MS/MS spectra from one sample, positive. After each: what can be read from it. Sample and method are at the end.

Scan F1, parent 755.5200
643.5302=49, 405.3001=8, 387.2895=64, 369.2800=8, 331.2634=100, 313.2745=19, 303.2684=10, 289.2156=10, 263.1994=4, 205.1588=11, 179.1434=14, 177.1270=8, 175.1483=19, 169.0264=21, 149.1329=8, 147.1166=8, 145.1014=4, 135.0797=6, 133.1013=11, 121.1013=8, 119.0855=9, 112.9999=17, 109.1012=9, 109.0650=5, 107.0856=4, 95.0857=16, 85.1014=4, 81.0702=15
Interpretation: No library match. Candidate ion formulas, none certain: C42H76O9P+ (100% of fragment height). By mass alone: 149.1329 C11H17+, 147.1166 C11H15+, 133.1013 C10H13+, 121.1013 C9H13+, 119.0855 C9H11+, 109.1012 C8H13+, 95.0857 C7H11+, 81.0702 C6H9+. Retention 6.2 min.

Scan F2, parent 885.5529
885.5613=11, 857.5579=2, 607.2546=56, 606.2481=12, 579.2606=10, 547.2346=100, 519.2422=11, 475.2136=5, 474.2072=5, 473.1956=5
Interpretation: [M+H]+ of C55H72N4O6; a weak lead is Pheophytin-b, C=Cc1c(C)c2cc3nc(c4c5[nH]c(cc6nc(cc1[nH]2)C(C=O)=C6CC)c(C)c5C(=O)C4C(=O)OC)C(CCC(=O)OCC=C(C)CCCC(C)CCCC(C)CCCC(C)C)C3C or something close to it. Class: Tetrapyrroles and derivatives. Estimated probability 0.66. Retention 6.2 min.
Peak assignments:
  m/z 473.1956 C29H29O6+
  m/z 474.2072 C32H28NO3+
  m/z 519.2422 C34H33NO4+•
  m/z 547.2346 C33H31N4O4+
  m/z 579.2606 C34H35N4O5+
  m/z 606.2481 C35H34N4O6+•
  m/z 607.2546 C35H35N4O6+
  m/z 885.5613 C55H73N4O6+ (precursor)
Possible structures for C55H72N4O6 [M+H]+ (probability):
  Pheophytin-b, C=Cc1c(C)c2cc3nc(c4c5[nH]c(cc6nc(cc1[nH]2)C(C=O)=C6CC)c(C)c5C(=O)C4C(=O)OC)C(CCC(=O)OCC=C(C)CCCC(C)CCCC(C)CCCC(C)C)C3C 66%
  none of these 34%

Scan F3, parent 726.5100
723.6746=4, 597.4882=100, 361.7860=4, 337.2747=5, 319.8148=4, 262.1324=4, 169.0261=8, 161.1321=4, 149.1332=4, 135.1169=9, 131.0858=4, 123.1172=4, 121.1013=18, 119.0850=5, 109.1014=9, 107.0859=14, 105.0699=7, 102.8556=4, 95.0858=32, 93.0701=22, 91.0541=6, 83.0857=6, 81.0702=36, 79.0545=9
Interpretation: [M+NH4]+ of C40H69O8P; a weak lead is CCC=CCC=CCC=CCCCCCCCC(=O)OC(COC(=O)CCCCCCCC=CCC=CCCCCC)COP(=O)(O)OC or something close to it. Class: Glycerophospholipids. Estimated probability 0.65. Retention 6.4 min.
Peak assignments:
  m/z 79.0545 C6H7+
  m/z 81.0702 C6H9+
  m/z 83.0857 C6H11+
  m/z 91.0541 C7H7+
  m/z 93.0701 C7H9+
  m/z 95.0858 C7H11+
  m/z 105.0699 C8H9+
  m/z 107.0859 C8H11+
  m/z 109.1014 C8H13+
  m/z 119.0850 C9H11+
  m/z 121.1013 C9H13+
  m/z 131.0858 C10H11+
  m/z 135.1169 C10H15+
  m/z 161.1321 C12H17+
  m/z 169.0261 C4H10O5P+
  m/z 337.2747 C21H37O3+
Possible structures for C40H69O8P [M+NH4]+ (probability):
  CCC=CCC=CCC=CCCCCCCCC(=O)OC(COC(=O)CCCCCCCC=CCC=CCCCCC)COP(=O)(O)OC 65%
  CCC=CCC=CCC=CCCCCCCCCCC(=O)OC(COC(=O)CCCCCCCC=CCC=CCCC)COP(=O)(O)OC 4%
  none of these 31%

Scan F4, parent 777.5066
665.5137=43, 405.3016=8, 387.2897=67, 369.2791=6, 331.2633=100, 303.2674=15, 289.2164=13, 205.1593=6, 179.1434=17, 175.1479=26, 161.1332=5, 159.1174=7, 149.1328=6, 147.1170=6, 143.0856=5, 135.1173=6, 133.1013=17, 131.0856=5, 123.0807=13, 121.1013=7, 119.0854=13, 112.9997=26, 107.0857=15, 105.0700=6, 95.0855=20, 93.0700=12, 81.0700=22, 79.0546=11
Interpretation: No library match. No formula scored well. By mass alone: 161.1332 C12H17+, 159.1174 C12H15+, 149.1328 C11H17+, 147.1170 C11H15+, 143.0856 C11H11+, 135.1173 C10H15+, 133.1013 C10H13+, 131.0856 C10H11+, 123.0807 C8H11O+, 121.1013 C9H13+, 119.0854 C9H11+, 107.0857 C8H11+, 105.0700 C8H9+, 95.0855 C7H11+, 93.0700 C7H9+, 81.0700 C6H9+, 79.0546 C6H7+. Retention 6.4 min.

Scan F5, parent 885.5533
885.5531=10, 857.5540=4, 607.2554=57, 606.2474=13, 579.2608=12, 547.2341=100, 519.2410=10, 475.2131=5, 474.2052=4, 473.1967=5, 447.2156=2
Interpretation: [M+H]+ of C55H72N4O6; a weak lead is Pheophytin-b, C=Cc1c(C)c2cc3nc(c4c5[nH]c(cc6nc(cc1[nH]2)C(C=O)=C6CC)c(C)c5C(=O)C4C(=O)OC)C(CCC(=O)OCC=C(C)CCCC(C)CCCC(C)CCCC(C)C)C3C or something close to it. Estimated probability 0.66. Retention 6.5 min.
Peak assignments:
  m/z 547.2341 C33H31N4O4+
  m/z 579.2608 C34H35N4O5+
  m/z 606.2474 C35H34N4O6+•
  m/z 607.2554 C35H35N4O6+
  m/z 885.5531 C55H73N4O6+ (precursor)
Possible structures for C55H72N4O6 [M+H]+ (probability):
  Pheophytin-b, C=Cc1c(C)c2cc3nc(c4c5[nH]c(cc6nc(cc1[nH]2)C(C=O)=C6CC)c(C)c5C(=O)C4C(=O)OC)C(CCC(=O)OCC=C(C)CCCC(C)CCCC(C)CCCC(C)C)C3C 66%
  none of these 34%

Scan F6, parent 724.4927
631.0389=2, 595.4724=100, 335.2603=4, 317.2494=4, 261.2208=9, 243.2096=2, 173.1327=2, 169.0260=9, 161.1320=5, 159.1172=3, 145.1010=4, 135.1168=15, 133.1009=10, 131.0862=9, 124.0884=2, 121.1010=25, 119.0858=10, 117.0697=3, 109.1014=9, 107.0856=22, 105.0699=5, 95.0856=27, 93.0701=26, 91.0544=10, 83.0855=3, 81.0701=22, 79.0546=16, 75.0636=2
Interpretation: Likely CCC=CCC=CCC=CCCCCCCCC(=O)OCC(COP(=O)(O)OC)OC(=O)CCCCCCCC=CCC=CCC=CCC or a close isomer (C40H67O8P, [M+NH4]+). Estimated probability 0.81. Retention 6.5 min.
Peak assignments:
  m/z 79.0546 C6H7+
  m/z 81.0701 C6H9+
  m/z 91.0544 C7H7+
  m/z 93.0701 C7H9+
  m/z 95.0856 C7H11+
  m/z 105.0699 C8H9+
  m/z 107.0856 C8H11+
  m/z 109.1014 C8H13+
  m/z 119.0858 C9H11+
  m/z 121.1010 C9H13+
  m/z 131.0862 C10H11+
  m/z 133.1009 C10H13+
  m/z 135.1168 C10H15+
  m/z 145.1010 C11H13+
  m/z 161.1320 C12H17+
  m/z 169.0260 C4H10O5P+
  m/z 261.2208 C18H29O+
Possible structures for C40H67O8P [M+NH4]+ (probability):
  CCC=CCC=CCC=CCCCCCCCC(=O)OCC(COP(=O)(O)OC)OC(=O)CCCCCCCC=CCC=CCC=CCC 81%
  none of these 19%

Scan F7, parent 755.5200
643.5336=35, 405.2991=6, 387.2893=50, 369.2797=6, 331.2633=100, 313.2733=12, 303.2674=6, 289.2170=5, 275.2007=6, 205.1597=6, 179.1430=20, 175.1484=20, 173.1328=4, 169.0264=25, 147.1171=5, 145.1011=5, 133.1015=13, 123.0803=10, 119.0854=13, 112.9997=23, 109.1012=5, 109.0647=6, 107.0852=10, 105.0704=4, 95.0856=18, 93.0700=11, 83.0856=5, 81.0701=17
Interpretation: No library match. No formula scored well. By mass alone: 145.1011 C11H13+, 133.1015 C10H13+, 123.0803 C8H11O+, 119.0854 C9H11+, 109.1012 C8H13+, 109.0647 C7H9O+, 107.0852 C8H11+, 95.0856 C7H11+, 93.0700 C7H9+, 81.0701 C6H9+. Retention 6.3 min.

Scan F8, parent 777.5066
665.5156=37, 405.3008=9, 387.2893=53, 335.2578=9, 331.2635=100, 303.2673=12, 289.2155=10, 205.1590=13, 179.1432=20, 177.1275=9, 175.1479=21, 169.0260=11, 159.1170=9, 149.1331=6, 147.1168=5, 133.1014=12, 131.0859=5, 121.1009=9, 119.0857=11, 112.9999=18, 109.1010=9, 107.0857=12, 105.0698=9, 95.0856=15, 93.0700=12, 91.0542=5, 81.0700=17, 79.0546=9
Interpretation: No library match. No formula scored well. By mass alone: 159.1170 C12H15+, 149.1331 C11H17+, 147.1168 C11H15+, 133.1014 C10H13+, 131.0859 C10H11+, 121.1009 C9H13+, 119.0857 C9H11+, 109.1010 C8H13+, 107.0857 C8H11+, 105.0698 C8H9+, 95.0856 C7H11+, 93.0700 C7H9+, 91.0542 C7H7+, 81.0700 C6H9+, 79.0546 C6H7+. Retention 6.3 min.

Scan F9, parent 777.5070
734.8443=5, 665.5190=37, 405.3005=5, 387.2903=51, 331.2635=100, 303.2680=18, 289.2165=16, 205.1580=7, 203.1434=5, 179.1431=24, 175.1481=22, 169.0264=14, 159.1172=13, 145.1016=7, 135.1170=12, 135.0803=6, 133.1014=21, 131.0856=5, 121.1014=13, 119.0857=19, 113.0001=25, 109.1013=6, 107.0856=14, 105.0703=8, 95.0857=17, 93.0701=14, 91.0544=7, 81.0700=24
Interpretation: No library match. No formula scored well. By mass alone: 159.1172 C12H15+, 145.1016 C11H13+, 135.1170 C10H15+, 133.1014 C10H13+, 131.0856 C10H11+, 121.1014 C9H13+, 119.0857 C9H11+, 109.1013 C8H13+, 107.0856 C8H11+, 105.0703 C8H9+, 95.0857 C7H11+, 93.0701 C7H9+, 91.0544 C7H7+, 81.0700 C6H9+. Retention 6.5 min.

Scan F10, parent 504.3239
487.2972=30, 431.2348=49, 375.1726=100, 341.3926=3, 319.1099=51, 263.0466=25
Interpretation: Tentatively CC(C)(C)c1cc2c(c(C(C)(C)C)c1)OP(=O)(O)Oc1c(cc(C(C)(C)C)cc1C(C)(C)C)C2 (C29H43O4P, [M+NH4]+). Estimated probability 0.63. Retention 6.2 min.
Peak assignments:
  m/z 263.0466 C13H12O4P+
  m/z 319.1099 C17H20O4P+
  m/z 375.1726 C21H28O4P+
  m/z 431.2348 C25H36O4P+ (C4H11N lost)
  m/z 487.2972 C29H44O4P+ (NH3 lost)
Possible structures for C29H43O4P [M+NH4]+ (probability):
  CC(C)(C)c1cc2c(c(C(C)(C)C)c1)OP(=O)(O)Oc1c(cc(C(C)(C)C)cc1C(C)(C)C)C2 63%
  none of these 37%

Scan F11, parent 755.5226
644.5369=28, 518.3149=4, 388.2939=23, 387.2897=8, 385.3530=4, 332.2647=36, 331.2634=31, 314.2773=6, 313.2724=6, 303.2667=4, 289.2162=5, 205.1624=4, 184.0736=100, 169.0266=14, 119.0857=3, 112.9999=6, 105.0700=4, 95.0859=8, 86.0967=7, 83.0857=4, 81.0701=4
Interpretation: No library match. No formula scored well. By mass alone: 95.0859 C7H11+, 86.0967 C5H12N+. Retention 6.3 min.

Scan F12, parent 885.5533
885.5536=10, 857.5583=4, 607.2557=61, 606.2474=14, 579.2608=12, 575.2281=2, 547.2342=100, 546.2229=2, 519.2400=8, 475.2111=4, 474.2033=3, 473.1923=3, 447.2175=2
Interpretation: [M+H]+ of C55H72N4O6; a weak lead is Pheophytin-b, C=Cc1c(C)c2cc3nc(c4c5[nH]c(cc6nc(cc1[nH]2)C(C=O)=C6CC)c(C)c5C(=O)C4C(=O)OC)C(CCC(=O)OCC=C(C)CCCC(C)CCCC(C)CCCC(C)C)C3C or something close to it. Class: Tetrapyrroles and derivatives. Estimated probability 0.67. Retention 6.4 min.
Peak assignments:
  m/z 475.2111 C29H31O6+
  m/z 519.2400 C32H31N4O3+
  m/z 547.2342 C33H31N4O4+
  m/z 579.2608 C34H35N4O5+
  m/z 606.2474 C35H34N4O6+•
  m/z 607.2557 C35H35N4O6+
  m/z 857.5583 C54H73N4O5+ (CO lost)
  m/z 885.5536 C55H73N4O6+ (precursor)
Possible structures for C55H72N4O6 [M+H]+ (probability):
  Pheophytin-b, C=Cc1c(C)c2cc3nc(c4c5[nH]c(cc6nc(cc1[nH]2)C(C=O)=C6CC)c(C)c5C(=O)C4C(=O)OC)C(CCC(=O)OCC=C(C)CCCC(C)CCCC(C)CCCC(C)C)C3C 67%
  none of these 33%

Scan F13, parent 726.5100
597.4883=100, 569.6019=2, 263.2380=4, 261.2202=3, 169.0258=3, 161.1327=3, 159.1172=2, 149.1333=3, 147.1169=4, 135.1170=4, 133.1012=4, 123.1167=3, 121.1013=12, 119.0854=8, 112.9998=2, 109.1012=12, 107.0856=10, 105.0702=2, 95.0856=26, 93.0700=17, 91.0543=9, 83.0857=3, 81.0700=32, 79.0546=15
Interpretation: [M+NH4]+ of C40H69O8P; a weak lead is CCC=CCC=CCC=CCCCCCCCC(=O)OC(COC(=O)CCCCCCCC=CCC=CCCCCC)COP(=O)(O)OC or something close to it. Estimated probability 0.66. Retention 6.2 min.
Peak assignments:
  m/z 79.0546 C6H7+
  m/z 81.0700 C6H9+
  m/z 91.0543 C7H7+
  m/z 93.0700 C7H9+
  m/z 95.0856 C7H11+
  m/z 107.0856 C8H11+
  m/z 109.1012 C8H13+
  m/z 119.0854 C9H11+
  m/z 121.1013 C9H13+
  m/z 135.1170 C10H15+
  m/z 147.1169 C11H15+
Possible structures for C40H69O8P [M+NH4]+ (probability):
  CCC=CCC=CCC=CCCCCCCCC(=O)OC(COC(=O)CCCCCCCC=CCC=CCCCCC)COP(=O)(O)OC 66%
  CCC=CCC=CCC=CCCCCCCCCCC(=O)OC(COC(=O)CCCCCCCC=CCC=CCCC)COP(=O)(O)OC 4%
  none of these 30%

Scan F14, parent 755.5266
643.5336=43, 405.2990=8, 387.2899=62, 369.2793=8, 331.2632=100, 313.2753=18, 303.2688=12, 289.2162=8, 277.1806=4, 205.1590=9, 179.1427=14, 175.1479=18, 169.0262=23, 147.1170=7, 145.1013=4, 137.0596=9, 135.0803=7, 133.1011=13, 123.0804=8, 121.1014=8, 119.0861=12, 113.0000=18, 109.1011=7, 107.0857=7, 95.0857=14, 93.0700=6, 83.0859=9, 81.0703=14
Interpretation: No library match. No formula scored well. By mass alone: 147.1170 C11H15+, 135.0803 C9H11O+, 133.1011 C10H13+, 123.0804 C8H11O+, 121.1014 C9H13+, 119.0861 C9H11+, 109.1011 C8H13+, 107.0857 C8H11+, 95.0857 C7H11+, 93.0700 C7H9+, 83.0859 C6H11+, 81.0703 C6H9+. Retention 6.5 min.

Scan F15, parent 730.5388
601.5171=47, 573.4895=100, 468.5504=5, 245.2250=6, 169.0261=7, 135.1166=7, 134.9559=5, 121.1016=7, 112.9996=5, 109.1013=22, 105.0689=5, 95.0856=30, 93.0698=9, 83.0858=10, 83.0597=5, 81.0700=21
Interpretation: Tentative composition C40H77NO8P+. Estimated probability 0.55. Retention 6.3 min.
Peak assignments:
  m/z 81.0700 C6H9+
  m/z 83.0858 C6H11+
  m/z 93.0698 C7H9+
  m/z 95.0856 C7H11+
  m/z 109.1013 C8H13+
  m/z 112.9996 CH6O4P+
  m/z 121.1016 C9H13+
  m/z 135.1166 C10H15+
  m/z 169.0261 C4H10O5P+
  m/z 573.4895 C37H65O4+

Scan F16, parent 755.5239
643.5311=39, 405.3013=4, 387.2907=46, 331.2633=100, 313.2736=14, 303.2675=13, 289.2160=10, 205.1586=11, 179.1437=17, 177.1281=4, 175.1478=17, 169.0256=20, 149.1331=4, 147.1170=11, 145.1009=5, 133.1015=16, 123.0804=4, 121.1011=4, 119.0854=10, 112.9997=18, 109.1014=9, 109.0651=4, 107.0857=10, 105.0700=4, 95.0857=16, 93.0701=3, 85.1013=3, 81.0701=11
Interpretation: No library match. Candidate ion formulas, none certain: C42H76O9P+ (100% of fragment height). The first would be C42H75O9P as [M+H]+. Assuming C42H76O9P+: fragment formulas: 643.5311 C41H71O5+, 405.3013 C25H41O4+, 387.2907 C25H39O3+, 331.2633 C22H35O2+, 313.2736 C19H37O3+, 303.2675 C21H35O+, 289.2160 C19H29O2+, 205.1586 C14H21O+, 179.1437 C12H19O+, 177.1281 C12H17O+, 175.1478 C13H19+, 169.0256 C4H10O5P+, 147.1170 C11H15+, 145.1009 C11H13+, 133.1015 C10H13+, 123.0804 C8H11O+, 121.1011 C9H13+, 119.0854 C9H11+, 112.9997 CH6O4P+, 109.1014 C8H13+, 109.0651 C7H9O+, 107.0857 C8H11+, 95.0857 C7H11+, 81.0701 C6H9+. Retention 6.4 min.

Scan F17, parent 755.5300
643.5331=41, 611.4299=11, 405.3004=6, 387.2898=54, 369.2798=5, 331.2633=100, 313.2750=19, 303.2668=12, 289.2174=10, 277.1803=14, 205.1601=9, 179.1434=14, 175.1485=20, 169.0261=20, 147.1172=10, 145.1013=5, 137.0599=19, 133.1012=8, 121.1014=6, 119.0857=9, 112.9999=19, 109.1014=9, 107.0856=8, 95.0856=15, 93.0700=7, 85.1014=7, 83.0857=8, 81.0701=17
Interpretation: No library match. No formula scored well. By mass alone: 147.1172 C11H15+, 145.1013 C11H13+, 133.1012 C10H13+, 121.1014 C9H13+, 119.0857 C9H11+, 109.1014 C8H13+, 107.0856 C8H11+, 95.0856 C7H11+, 93.0700 C7H9+, 85.1014 C6H13+, 83.0857 C6H11+, 81.0701 C6H9+. Retention 6.5 min.

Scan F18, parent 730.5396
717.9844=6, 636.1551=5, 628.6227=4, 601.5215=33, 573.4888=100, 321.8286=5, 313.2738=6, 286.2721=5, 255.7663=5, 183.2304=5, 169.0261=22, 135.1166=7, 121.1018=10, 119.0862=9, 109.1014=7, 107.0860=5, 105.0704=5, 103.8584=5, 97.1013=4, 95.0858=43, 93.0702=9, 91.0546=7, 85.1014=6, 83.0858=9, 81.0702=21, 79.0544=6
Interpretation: Tentative composition C40H77NO8P+. Estimated probability 0.55. Retention 6.5 min.
Peak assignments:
  m/z 79.0544 C6H7+
  m/z 81.0702 C6H9+
  m/z 83.0858 C6H11+
  m/z 85.1014 C6H13+
  m/z 91.0546 C7H7+
  m/z 93.0702 C7H9+
  m/z 95.0858 C7H11+
  m/z 97.1013 C7H13+
  m/z 105.0704 C8H9+
  m/z 107.0860 C8H11+
  m/z 109.1014 C8H13+
  m/z 119.0862 C9H11+
  m/z 121.1018 C9H13+
  m/z 135.1166 C10H15+
  m/z 169.0261 C4H10O5P+
  m/z 313.2738 C19H37O3+
  m/z 573.4888 C37H65O4+
  m/z 601.5215 C39H69O4+

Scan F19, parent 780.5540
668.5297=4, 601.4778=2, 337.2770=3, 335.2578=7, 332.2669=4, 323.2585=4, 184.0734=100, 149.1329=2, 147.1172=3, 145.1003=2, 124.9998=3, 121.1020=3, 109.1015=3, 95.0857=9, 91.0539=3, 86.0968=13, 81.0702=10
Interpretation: Tentative composition C42H80NNaO8P+. Class: Glycerophospholipids. Another ion of the same compound would help confirm this. Estimated probability 0.87. Retention 6.2 min.
Peak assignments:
  m/z 81.0702 C6H9+
  m/z 86.0968 C5H12N+
  m/z 95.0857 C7H11+
  m/z 335.2578 C21H35O3+

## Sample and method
Species: Cucumis melo
Mass spectrometer: Q Exactive
Sample metadata: treatment: Pseudomonas 1606 and 3610 together; material: leaf 4
Title: bacterized plants
